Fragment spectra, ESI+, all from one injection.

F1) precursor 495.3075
57.070 : 0.009 "C4H9+",
60.982 : 0.006,
80.948 : 0.026,
82.945 : 0.006,
89.060 : 0.035,
90.128 : 0.006,
95.085 : 0.007 "C7H11+",
119.084 : 0.006,
133.086 : 0.033,
391.294 : 0.008,
435.286 : 0.157 "C27H40NaO3+ loss of C2H4O2",
436.293 : 0.012,
495.308 : 1.000 "C29H44NaO5+ precursor"
-> Tentative composition C29H44NaO5+. (p = 0.89). RT 327 s.

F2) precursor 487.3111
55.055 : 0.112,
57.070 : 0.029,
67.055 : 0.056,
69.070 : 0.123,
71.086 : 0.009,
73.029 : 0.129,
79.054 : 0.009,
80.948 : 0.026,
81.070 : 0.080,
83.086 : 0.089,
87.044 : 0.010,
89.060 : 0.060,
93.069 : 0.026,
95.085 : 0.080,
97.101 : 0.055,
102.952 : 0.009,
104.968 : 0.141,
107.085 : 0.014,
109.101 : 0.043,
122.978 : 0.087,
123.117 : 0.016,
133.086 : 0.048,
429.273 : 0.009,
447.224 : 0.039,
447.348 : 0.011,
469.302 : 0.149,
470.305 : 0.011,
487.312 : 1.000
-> Mass differences fit H2O to 469.302. Low-mass fragments fit 133.086 C6H13O3+, 123.117 C9H15+, 109.101 C8H13+, 107.085 C8H11+, 97.101 C7H13+, 95.085 C7H11+, 93.069 C7H9+, 89.060 C4H9O2+, 87.044 C4H7O2+, 83.086 C6H11+, 81.070 C6H9+, 79.054 C6H7+, 73.029 C3H5O2+, 71.086 C5H11+, 69.070 C5H9+, 67.055 C5H7+, 57.070 C4H9+, 55.055 C4H7+. Possible markers: 133.086 (polyethylene glycol unit), 89.060 (polyethylene glycol unit). RT 325 s.

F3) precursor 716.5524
57.070 : 0.374 "C4H9+",
71.086 : 0.463 "C5H11+",
78.978 : 0.059,
83.086 : 0.072 "C6H11+",
85.102 : 0.336 "C6H13+",
89.060 : 1.000 "C4H9O2+",
97.101 : 0.078 "C7H13+",
133.086 : 0.745 "C6H13O3+",
177.112 : 0.157 "C8H17O4+",
265.009 : 0.101,
283.019 : 0.143,
465.105 : 0.075,
537.334 : 0.156
-> [M+NH4]+ of C36H74O12; a weak lead is CCCCCCCCCCCCCCOCCOCCOCCOCCOCCOCCOCCOCCOCCOCCOCCO or something close to it. (p = 0.55). RT 321 s.
Ranked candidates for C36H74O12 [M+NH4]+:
- CCCCCCCCCCCCCCOCCOCCOCCOCCOCCOCCOCCOCCOCCOCCOCCO: 0.55
- something else: 0.45

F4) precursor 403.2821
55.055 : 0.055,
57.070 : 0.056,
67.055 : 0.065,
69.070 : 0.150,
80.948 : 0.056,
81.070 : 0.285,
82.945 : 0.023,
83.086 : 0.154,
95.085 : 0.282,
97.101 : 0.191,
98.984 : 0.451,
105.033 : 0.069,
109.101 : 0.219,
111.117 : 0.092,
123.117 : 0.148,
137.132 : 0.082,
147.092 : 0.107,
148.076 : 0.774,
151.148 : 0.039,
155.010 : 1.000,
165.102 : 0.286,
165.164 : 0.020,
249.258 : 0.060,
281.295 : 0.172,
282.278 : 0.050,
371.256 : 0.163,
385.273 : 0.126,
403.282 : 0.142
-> Tentative composition C25H39O4+. A better scan would help confirm this. Some main peaks are unassigned, so the spectrum may be mixed. RT 327 s.

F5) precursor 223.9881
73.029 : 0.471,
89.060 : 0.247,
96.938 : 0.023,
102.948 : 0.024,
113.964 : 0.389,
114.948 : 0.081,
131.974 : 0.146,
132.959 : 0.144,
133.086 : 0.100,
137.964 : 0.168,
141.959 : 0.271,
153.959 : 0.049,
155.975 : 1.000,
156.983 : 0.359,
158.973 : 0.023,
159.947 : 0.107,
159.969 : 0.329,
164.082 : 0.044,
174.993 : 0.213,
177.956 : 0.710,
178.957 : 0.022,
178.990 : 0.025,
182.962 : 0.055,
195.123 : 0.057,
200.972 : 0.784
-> Reads as inorganic or metal-containing ion. (p = 0.80). RT 327 s.

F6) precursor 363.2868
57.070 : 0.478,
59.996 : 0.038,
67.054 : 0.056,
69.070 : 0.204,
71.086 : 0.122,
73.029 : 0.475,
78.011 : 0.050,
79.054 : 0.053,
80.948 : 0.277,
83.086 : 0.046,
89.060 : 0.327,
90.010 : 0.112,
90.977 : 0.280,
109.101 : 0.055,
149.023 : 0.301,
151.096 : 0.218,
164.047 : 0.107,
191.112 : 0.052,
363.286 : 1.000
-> Low-mass fragments fit 109.101 C8H13+, 89.060 C4H9O2+, 83.086 C6H11+, 79.054 C6H7+, 73.029 C3H5O2+, 71.086 C5H11+, 69.070 C5H9+, 67.054 C5H7+, 57.070 C4H9+. Possible markers: 89.060 (polyethylene glycol unit). RT 322 s.

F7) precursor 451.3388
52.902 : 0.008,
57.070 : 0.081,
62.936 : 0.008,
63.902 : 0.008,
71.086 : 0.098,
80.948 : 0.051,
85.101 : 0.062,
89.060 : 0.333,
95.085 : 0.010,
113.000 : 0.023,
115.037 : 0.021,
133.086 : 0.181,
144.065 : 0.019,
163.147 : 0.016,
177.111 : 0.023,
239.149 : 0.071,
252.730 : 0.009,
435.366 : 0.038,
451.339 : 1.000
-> Low-mass fragments fit 144.065 C6H10NO3+, 89.060 C4H9O2+, 85.101 C6H13+, 71.086 C5H11+, 57.070 C4H9+. Possible markers: 89.060 (polyethylene glycol unit). RT 327 s.

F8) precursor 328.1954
73.029 : 0.420 "C3H5O2+",
80.948 : 0.100,
82.945 : 0.060,
87.044 : 0.029,
89.060 : 1.000 "C4H9O2+ (*CCOCCO)",
133.086 : 0.463 "C6H13O3+ (*CCOCCOCCO)",
134.089 : 0.022,
177.112 : 0.123 "C8H17O4+ (*CCOCCOCCOCCO)",
195.123 : 0.029,
205.107 : 0.023,
283.175 : 0.288 "C12H27O7+ loss of CH3NO",
311.169 : 0.028
-> [M+NH4]+ of C13H26O8, probably O=COCCOCCOCCOCCOCCOCCO. (p = 0.75). RT 333 s.
Ranked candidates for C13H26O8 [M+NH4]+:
- O=COCCOCCOCCOCCOCCOCCO: 0.75
- something else: 0.25

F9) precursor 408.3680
55.055 : 0.026,
57.070 : 0.250 "C4H9+",
69.070 : 0.078 "C5H9+",
71.086 : 0.249 "C5H11+",
73.028 : 0.045 "C3H5O2+",
80.948 : 0.048,
81.070 : 0.022,
82.945 : 0.021,
83.086 : 0.075 "C6H11+",
85.101 : 0.152 "C6H13+",
89.060 : 1.000,
95.086 : 0.023,
97.101 : 0.070 "C7H13+",
98.984 : 0.115,
107.070 : 0.101 "C4H11O3+",
111.117 : 0.044 "C8H15+",
133.086 : 0.436,
151.096 : 0.073 "C6H15O4+",
155.010 : 0.302,
177.112 : 0.094,
195.123 : 0.409 "C8H19O5+",
391.340 : 0.244 "C22H47O5+ loss of NH3"
-> Ion C22H50NO5+, likely [M+NH4]+ of C22H46O5; structure open. (p = 0.85). RT 328 s.
Ranked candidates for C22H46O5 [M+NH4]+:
- 2-[2-[2-(2-tetradecoxyethoxy)ethoxy]ethoxy]ethanol, CCCCCCCCCCCCCCOCCOCCOCCOCCO: 0.24
- CCCCCCCCCCCCC(C)OCCOCCOCCOCCO (in silico): 0.03
- something else: 0.73

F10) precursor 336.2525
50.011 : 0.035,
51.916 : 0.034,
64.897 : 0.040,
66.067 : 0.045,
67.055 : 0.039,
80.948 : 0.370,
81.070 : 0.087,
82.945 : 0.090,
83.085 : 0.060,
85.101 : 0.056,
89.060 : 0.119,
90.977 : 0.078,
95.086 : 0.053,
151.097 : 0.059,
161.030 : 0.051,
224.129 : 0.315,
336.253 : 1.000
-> Ion formula C20H34NO3+; adduct and structure open. A better scan would help confirm this. RT 322 s.

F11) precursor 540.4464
57.070 : 0.253 "C4H9+",
69.070 : 0.042 "C5H9+",
71.086 : 0.279 "C5H11+",
73.029 : 0.022,
73.065 : 0.062 "C4H9O+",
83.086 : 0.042 "C6H11+",
85.101 : 0.179 "C6H13+",
87.044 : 0.040 "C4H7O2+",
89.060 : 1.000,
97.101 : 0.026,
107.070 : 0.042 "C4H11O3+",
111.117 : 0.050 "C8H15+",
116.107 : 0.024,
117.091 : 0.045 "C6H13O2+",
133.086 : 0.511,
177.112 : 0.173,
285.279 : 0.054 "C18H37O2+",
327.202 : 0.056 "C14H31O8+",
447.346 : 0.055,
523.419 : 0.067 "C28H59O8+ loss of NH3"
-> [M+NH4]+ of C28H58O8; a weak lead is CCCCCCCCCCCCCCOCCOCCOCCOCCOCCOCCOCCO or something close to it. Class: Organooxygen compounds. (p = 0.60). RT 325 s.
Ranked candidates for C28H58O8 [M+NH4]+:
- CCCCCCCCCCCCCCOCCOCCOCCOCCOCCOCCOCCO: 0.60
- something else: 0.40

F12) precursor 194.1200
58.066 : 0.157 "C3H8N+",
87.044 : 0.024 "C4H7O2+",
89.060 : 0.157,
107.049 : 0.027 "C7H7O+ loss of C4H9NO",
133.086 : 0.026,
135.044 : 0.542 "C8H7O2+ loss of C3H9N",
135.092 : 0.018,
136.048 : 0.018,
152.081 : 0.019,
194.117 : 1.000 "C11H16NO2+ precursor"
-> Ion C11H16NO2+, likely [M+H]+ of C11H15NO2; structure open. (p = 0.83). RT 325 s.
Ranked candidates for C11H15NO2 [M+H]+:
- Butyl 4-aminobenzoate, CCCCOC(=O)c1ccc(N)cc1: 0.20
- pentyl pyridine-4-carboxylate, CCCCCOC(=O)c1ccncc1: 0.04
- something else: 0.76

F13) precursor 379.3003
57.070 : 0.125 "C4H9+",
64.883 : 0.052,
69.070 : 1.000 "C5H9+",
71.086 : 0.150 "C5H11+",
80.948 : 0.163,
81.070 : 0.254 "C6H9+",
82.945 : 0.117,
83.086 : 0.061 "C6H11+",
89.060 : 0.267,
95.085 : 0.269 "C7H11+",
98.984 : 0.146,
109.101 : 0.100 "C8H13+",
111.117 : 0.149 "C8H15+",
155.010 : 0.369,
195.117 : 0.069 "C15H15+",
209.132 : 0.080 "C16H17+",
223.148 : 0.085 "C17H19+",
227.144 : 0.094,
249.165 : 0.094,
251.179 : 0.075 "C19H23+",
267.176 : 0.285,
276.846 : 0.070,
361.288 : 0.350 "C27H37+ loss of H2O"
-> Tentative composition C27H39O+. A better scan would help confirm this. (p = 0.68). RT 322 s.

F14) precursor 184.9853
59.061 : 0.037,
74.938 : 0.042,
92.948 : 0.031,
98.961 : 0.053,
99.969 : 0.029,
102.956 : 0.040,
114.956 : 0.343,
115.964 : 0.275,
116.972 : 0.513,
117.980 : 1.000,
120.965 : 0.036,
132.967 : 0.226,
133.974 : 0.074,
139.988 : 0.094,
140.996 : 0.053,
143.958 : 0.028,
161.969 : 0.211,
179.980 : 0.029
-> Reads as inorganic or metal-containing ion. (p = 0.80). RT 332 s.

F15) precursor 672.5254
57.070 : 0.244 "C4H9+",
59.050 : 0.046 "C3H7O+",
69.070 : 0.040 "C5H9+",
71.086 : 0.352 "C5H11+",
73.029 : 0.040 "C3H5O2+",
73.065 : 0.081 "C4H9O+",
80.948 : 0.056,
85.101 : 0.187 "C6H13+",
87.044 : 0.056 "C4H7O2+",
89.060 : 1.000 "C4H9O2+",
103.075 : 0.043 "C5H11O2+",
111.117 : 0.041 "C8H15+",
117.091 : 0.081 "C6H13O2+",
133.086 : 0.491 "C6H13O3+",
177.112 : 0.077 "C8H17O4+",
447.220 : 0.043,
557.494 : 0.040
-> [M+NH4]+ of C34H70O11; a weak lead is CCCCCCCCCCCCCCOCCOCCOCCOCCOCCOCCOCCOCCOCCOCCO or something close to it. (p = 0.60). RT 322 s.
Ranked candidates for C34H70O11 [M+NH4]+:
- CCCCCCCCCCCCCCOCCOCCOCCOCCOCCOCCOCCOCCOCCOCCO: 0.60
- something else: 0.40

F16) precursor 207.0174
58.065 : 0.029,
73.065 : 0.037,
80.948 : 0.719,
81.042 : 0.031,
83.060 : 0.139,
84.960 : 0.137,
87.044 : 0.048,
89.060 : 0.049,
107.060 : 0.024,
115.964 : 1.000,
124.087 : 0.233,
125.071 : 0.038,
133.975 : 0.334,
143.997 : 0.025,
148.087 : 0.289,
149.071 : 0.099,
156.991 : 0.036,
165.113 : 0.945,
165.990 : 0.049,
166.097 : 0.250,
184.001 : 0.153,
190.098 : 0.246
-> Low-mass fragments fit 83.060 C4H7N2+. RT 326 s.

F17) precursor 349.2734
69.070 : 0.033,
71.086 : 0.039,
81.070 : 0.040 "C6H9+",
93.070 : 0.021,
95.085 : 0.041 "C7H11+",
99.080 : 0.027,
107.085 : 0.029,
109.065 : 0.047 "C7H9O+",
109.101 : 0.023,
119.085 : 0.021,
121.101 : 0.027,
123.080 : 0.175 "C8H11O+",
179.143 : 1.000 "C12H19O+",
180.146 : 0.054,
193.159 : 0.030,
293.210 : 0.076 "C18H29O3+ loss of C4H8",
331.263 : 0.047 "C22H35O2+ loss of H2O",
349.273 : 0.893 "C22H37O3+ precursor"
-> [M+H]+ of C22H36O3; a weak lead is 12,15-Epoxy-13,14-dimethyleicosa-10,12,14-trienoic acid, CCCCCc1oc(C=CCCCCCCCCC(=O)O)c(C)c1C or something close to it. (p = 0.54). RT 325 s.
Ranked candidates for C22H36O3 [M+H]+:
- 12,15-Epoxy-13,14-dimethyleicosa-10,12,14-trienoic acid, CCCCCc1oc(C=CCCCCCCCCC(=O)O)c(C)c1C: 0.54
- something else: 0.46

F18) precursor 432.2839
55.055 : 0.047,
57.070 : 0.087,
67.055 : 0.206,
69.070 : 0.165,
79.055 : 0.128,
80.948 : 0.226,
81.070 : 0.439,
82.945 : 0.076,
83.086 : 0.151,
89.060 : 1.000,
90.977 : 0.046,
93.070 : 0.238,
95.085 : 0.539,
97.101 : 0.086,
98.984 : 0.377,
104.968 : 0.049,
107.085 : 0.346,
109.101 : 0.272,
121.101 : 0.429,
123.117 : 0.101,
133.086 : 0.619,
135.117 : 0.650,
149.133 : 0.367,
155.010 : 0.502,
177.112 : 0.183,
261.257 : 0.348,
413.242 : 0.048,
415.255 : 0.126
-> Low-mass fragments fit 149.133 C11H17+, 135.117 C10H15+, 133.086 C6H13O3+, 123.117 C9H15+, 121.101 C9H13+, 109.101 C8H13+, 107.085 C8H11+, 97.101 C7H13+, 95.085 C7H11+, 93.070 C7H9+, 89.060 C4H9O2+, 83.086 C6H11+, 81.070 C6H9+, 79.055 C6H7+, 69.070 C5H9+, 67.055 C5H7+, 57.070 C4H9+. Possible markers: 133.086 (polyethylene glycol unit), 89.060 (polyethylene glycol unit). RT 330 s.

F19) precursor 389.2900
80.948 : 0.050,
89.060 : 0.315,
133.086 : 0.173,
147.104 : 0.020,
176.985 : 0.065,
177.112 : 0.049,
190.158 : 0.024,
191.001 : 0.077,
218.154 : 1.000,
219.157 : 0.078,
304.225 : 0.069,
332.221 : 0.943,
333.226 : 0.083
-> Low-mass fragments fit 133.086 C6H13O3+, 89.060 C4H9O2+. Possible markers: 133.086 (polyethylene glycol unit), 89.060 (polyethylene glycol unit). RT 324 s.

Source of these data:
Source given for the study: environmental samples
Instrument: Q Exactive
Preparation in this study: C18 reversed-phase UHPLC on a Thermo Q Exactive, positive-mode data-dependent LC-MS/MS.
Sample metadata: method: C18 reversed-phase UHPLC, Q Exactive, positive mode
Dataset: EMP 500 Metabolomics
